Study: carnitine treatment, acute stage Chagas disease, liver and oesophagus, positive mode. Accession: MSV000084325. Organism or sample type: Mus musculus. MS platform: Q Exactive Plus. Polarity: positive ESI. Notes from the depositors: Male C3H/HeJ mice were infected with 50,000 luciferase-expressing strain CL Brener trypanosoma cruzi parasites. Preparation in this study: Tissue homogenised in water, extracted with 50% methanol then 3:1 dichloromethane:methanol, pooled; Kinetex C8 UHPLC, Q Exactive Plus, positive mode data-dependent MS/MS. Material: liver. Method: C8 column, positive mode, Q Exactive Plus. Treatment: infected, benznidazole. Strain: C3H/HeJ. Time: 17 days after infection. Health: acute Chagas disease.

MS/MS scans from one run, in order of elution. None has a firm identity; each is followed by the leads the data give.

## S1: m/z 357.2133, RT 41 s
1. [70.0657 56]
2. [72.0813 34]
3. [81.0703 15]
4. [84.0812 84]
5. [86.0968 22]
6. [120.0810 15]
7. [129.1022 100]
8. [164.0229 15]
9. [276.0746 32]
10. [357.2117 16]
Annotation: C16H29N4O5+; most likely C16H28N4O5 as [M+H]+. No structure assigned. A better scan would help confirm this. Confidence 0.93.
Candidates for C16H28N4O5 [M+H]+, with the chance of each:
- 0.16 CC(=O)NC(C)C(=O)NC(CCCCN)C(=O)N1CCCC1C(=O)O (in silico)
- 0.84 something else
Fragment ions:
- 357.2117 precursor
- 164.0229 C7H4N2O3+•
- 129.1022 C6H13N2O+
- 120.0810 C8H10N+
- 86.0968 C5H12N+
- 84.0812 C5H10N+
- 81.0703 C6H9+
- 72.0813 C4H10N+
- 70.0657 C4H8N+

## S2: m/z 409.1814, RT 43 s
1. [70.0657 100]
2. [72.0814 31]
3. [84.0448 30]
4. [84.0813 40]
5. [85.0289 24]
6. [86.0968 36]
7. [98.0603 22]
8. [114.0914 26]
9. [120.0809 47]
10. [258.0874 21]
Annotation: [M+H]+ of C16H28N2O10; a weak lead is N-(1-deoxyfructos-1-yl)-valyl-glutamate, CC(C)C(NCC1(O)OCC(O)C(O)C1O)C(=O)NC(CCC(=O)O)C(=O)O or something close to it. Confidence 0.67.
Candidates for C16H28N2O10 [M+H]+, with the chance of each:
- 0.67 N-(1-deoxyfructos-1-yl)-valyl-glutamate, CC(C)C(NCC1(O)OCC(O)C(O)C1O)C(=O)NC(CCC(=O)O)C(=O)O
- 0.33 something else
Fragment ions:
- 120.0809 C8H10N+
- 114.0914 C6H12NO+
- 98.0603 C5H8NO+
- 86.0968 C5H12N+
- 85.0289 C4H5O2+
- 84.0813 C5H10N+
- 84.0448 C4H6NO+
- 72.0814 C4H10N+
- 70.0657 C4H8N+

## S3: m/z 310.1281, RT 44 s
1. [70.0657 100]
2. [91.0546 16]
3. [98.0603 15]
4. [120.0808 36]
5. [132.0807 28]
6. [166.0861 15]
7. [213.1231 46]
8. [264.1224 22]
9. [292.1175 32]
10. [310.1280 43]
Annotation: Ion formula probably C15H20NO6+. Confidence 0.80.
Fragment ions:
- 310.1280 precursor
- 292.1175 C15H18NO5+
- 264.1224 C14H18NO4+
- 166.0861 C9H12NO2+
- 132.0807 C9H10N+
- 120.0808 C8H10N+
- 98.0603 C5H8NO+
- 91.0546 C7H7+
- 70.0657 C4H8N+

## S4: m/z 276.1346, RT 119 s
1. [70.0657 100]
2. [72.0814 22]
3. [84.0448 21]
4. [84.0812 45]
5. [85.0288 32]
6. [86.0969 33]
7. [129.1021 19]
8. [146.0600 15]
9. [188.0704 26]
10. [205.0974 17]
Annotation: Ion formula probably C14H18N3O3+. This spectrum alone may not be enough to confirm it. Confidence 0.61.
Fragment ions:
- 205.0974 C11H13N2O2+
- 188.0704 C11H10NO2+
- 146.0600 C9H8NO+
- 129.1021 C6H13N2O+
- 86.0969 C5H12N+
- 85.0288 C4H5O2+
- 84.0812 C5H10N+
- 84.0448 C4H6NO+
- 72.0814 C4H10N+
- 70.0657 C4H8N+

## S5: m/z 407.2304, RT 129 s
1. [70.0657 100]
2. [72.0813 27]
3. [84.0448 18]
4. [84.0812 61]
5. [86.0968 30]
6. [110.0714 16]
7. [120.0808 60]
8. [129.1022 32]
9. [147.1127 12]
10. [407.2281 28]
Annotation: C20H31N4O5+; most likely C20H30N4O5 as [M+H]+. No structure assigned. Confidence 0.90.
Candidates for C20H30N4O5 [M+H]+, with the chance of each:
- 0.18 CC(=O)NC(C)C(=O)NC(Cc1ccccc1)C(=O)NC(CCCCN)C(=O)O (in silico)
- 0.03 NCCCCC(NC(=O)C(Cc1ccccc1)NC(=O)C1CC(O)CN1)C(=O)O (in silico)
- 0.79 something else
Fragment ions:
- 407.2281 precursor
- 147.1127 C6H15N2O2+
- 129.1022 C6H13N2O+
- 120.0808 C8H10N+
- 110.0714 C5H8N3+
- 86.0968 C5H12N+
- 84.0812 C5H10N+
- 84.0448 C4H6NO+
- 72.0813 C4H10N+
- 70.0657 C4H8N+

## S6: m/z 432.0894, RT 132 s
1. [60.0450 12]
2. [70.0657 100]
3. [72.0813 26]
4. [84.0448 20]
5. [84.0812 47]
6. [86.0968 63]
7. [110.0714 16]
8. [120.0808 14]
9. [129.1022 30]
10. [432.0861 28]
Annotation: Low-mass fragments fit 120.0808 C8H10N+, 110.0714 C5H8N3+, 86.0968 C5H12N+, 84.0812 C5H10N+, 84.0448 C4H6NO+, 72.0813 C4H10N+, 70.0657 C4H8N+, 60.0450 C2H6NO+. Often a marker: 110.0714 (histidine immonium), 86.0968 (leucine or isoleucine immonium), 84.0812 (lysine or pipecolate immonium); isomers are possible. Ranked ion formulas (unconfirmed): C16H22N3O7S2+, score 0.31.

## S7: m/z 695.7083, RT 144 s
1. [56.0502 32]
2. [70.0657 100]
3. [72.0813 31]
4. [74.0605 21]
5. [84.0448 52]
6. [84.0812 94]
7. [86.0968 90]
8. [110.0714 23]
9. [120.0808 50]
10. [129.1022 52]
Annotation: Low-mass fragments fit 120.0808 C8H10N+, 110.0714 C5H8N3+, 86.0968 C5H12N+, 84.0812 C5H10N+, 84.0448 C4H6NO+, 74.0605 C3H8NO+, 72.0813 C4H10N+, 70.0657 C4H8N+, 56.0502 C3H6N+. Often a marker: 120.0808 (phenylalanine immonium), 110.0714 (histidine immonium), 86.0968 (leucine or isoleucine immonium); isomers are possible.

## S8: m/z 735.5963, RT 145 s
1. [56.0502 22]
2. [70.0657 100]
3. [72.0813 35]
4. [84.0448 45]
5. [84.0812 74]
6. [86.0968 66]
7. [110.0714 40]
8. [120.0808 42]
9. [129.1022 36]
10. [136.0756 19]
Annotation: Low-mass fragments fit 120.0808 C8H10N+, 110.0714 C5H8N3+, 86.0968 C5H12N+, 84.0812 C5H10N+, 84.0448 C4H6NO+, 72.0813 C4H10N+, 70.0657 C4H8N+, 56.0502 C3H6N+. Often a marker: 120.0808 (phenylalanine immonium), 110.0714 (histidine immonium), 86.0968 (leucine or isoleucine immonium); isomers are possible.

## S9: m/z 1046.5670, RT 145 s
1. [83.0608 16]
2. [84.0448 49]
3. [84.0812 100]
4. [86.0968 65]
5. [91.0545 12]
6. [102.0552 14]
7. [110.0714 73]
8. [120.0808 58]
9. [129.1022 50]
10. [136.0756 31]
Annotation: Low-mass fragments fit 120.0808 C8H10N+, 110.0714 C5H8N3+, 102.0552 C4H8NO2+, 91.0545 C7H7+, 86.0968 C5H12N+, 84.0812 C5H10N+, 84.0448 C4H6NO+, 83.0608 C4H7N2+. Often a marker: 120.0808 (phenylalanine immonium), 110.0714 (histidine immonium), 86.0968 (leucine or isoleucine immonium); isomers are possible.

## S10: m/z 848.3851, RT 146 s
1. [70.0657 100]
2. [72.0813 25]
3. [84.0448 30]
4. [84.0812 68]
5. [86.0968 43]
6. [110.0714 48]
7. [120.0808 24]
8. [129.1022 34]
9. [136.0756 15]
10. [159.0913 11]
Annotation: Low-mass fragments fit 159.0913 C10H11N2+, 120.0808 C8H10N+, 110.0714 C5H8N3+, 86.0968 C5H12N+, 84.0812 C5H10N+, 84.0448 C4H6NO+, 72.0813 C4H10N+, 70.0657 C4H8N+. Often a marker: 120.0808 (phenylalanine immonium), 110.0714 (histidine immonium), 86.0968 (leucine or isoleucine immonium); isomers are possible.

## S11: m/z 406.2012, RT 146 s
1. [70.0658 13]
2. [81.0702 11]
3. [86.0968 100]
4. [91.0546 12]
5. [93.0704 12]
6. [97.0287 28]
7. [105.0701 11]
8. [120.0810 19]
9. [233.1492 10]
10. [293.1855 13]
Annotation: Ion formula probably C17H32N3O6S+. A better scan would help confirm this. Confidence 0.66.
Candidates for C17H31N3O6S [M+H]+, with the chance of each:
- 0.11 COC(=O)C(CO)NC(=O)C(CC(C)C)NC(=O)C(CCSC)NC(C)=O (in silico)
- 0.89 something else
Fragment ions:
- 293.1855 C16H25N2O3+
- 233.1492 C10H21N2O4+
- 120.0810 C8H10N+
- 105.0701 C8H9+
- 97.0287 C5H5O2+
- 93.0704 C7H9+
- 91.0546 C7H7+
- 86.0968 C5H12N+
- 81.0702 C6H9+
- 70.0658 C4H8N+

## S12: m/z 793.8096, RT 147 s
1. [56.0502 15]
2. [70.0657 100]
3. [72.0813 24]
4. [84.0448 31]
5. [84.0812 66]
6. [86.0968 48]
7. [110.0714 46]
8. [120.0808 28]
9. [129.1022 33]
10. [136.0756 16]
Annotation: Low-mass fragments fit 120.0808 C8H10N+, 110.0714 C5H8N3+, 86.0968 C5H12N+, 84.0812 C5H10N+, 84.0448 C4H6NO+, 72.0813 C4H10N+, 70.0657 C4H8N+, 56.0502 C3H6N+. Often a marker: 120.0808 (phenylalanine immonium), 110.0714 (histidine immonium), 86.0968 (leucine or isoleucine immonium); isomers are possible.

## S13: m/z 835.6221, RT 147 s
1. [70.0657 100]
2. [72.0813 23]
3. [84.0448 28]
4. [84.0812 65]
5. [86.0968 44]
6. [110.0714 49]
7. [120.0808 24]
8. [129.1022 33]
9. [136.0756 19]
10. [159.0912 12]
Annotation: Low-mass fragments fit 159.0912 C10H11N2+, 120.0808 C8H10N+, 110.0714 C5H8N3+, 86.0968 C5H12N+, 84.0812 C5H10N+, 84.0448 C4H6NO+, 72.0813 C4H10N+, 70.0657 C4H8N+. Often a marker: 120.0808 (phenylalanine immonium), 110.0714 (histidine immonium), 86.0968 (leucine or isoleucine immonium); isomers are possible.

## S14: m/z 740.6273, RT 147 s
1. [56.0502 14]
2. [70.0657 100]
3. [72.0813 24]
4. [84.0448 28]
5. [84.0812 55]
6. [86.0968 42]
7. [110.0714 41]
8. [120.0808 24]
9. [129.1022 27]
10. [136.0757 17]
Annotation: Low-mass fragments fit 120.0808 C8H10N+, 110.0714 C5H8N3+, 86.0968 C5H12N+, 84.0812 C5H10N+, 84.0448 C4H6NO+, 72.0813 C4H10N+, 70.0657 C4H8N+, 56.0502 C3H6N+. Often a marker: 120.0808 (phenylalanine immonium), 110.0714 (histidine immonium), 86.0968 (leucine or isoleucine immonium); isomers are possible.

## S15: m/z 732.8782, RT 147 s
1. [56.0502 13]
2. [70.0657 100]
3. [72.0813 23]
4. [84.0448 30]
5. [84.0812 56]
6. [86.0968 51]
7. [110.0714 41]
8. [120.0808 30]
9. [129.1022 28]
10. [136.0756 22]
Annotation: Low-mass fragments fit 120.0808 C8H10N+, 110.0714 C5H8N3+, 86.0968 C5H12N+, 84.0812 C5H10N+, 84.0448 C4H6NO+, 72.0813 C4H10N+, 70.0657 C4H8N+, 56.0502 C3H6N+. Often a marker: 120.0808 (phenylalanine immonium), 110.0714 (histidine immonium), 86.0968 (leucine or isoleucine immonium); isomers are possible.
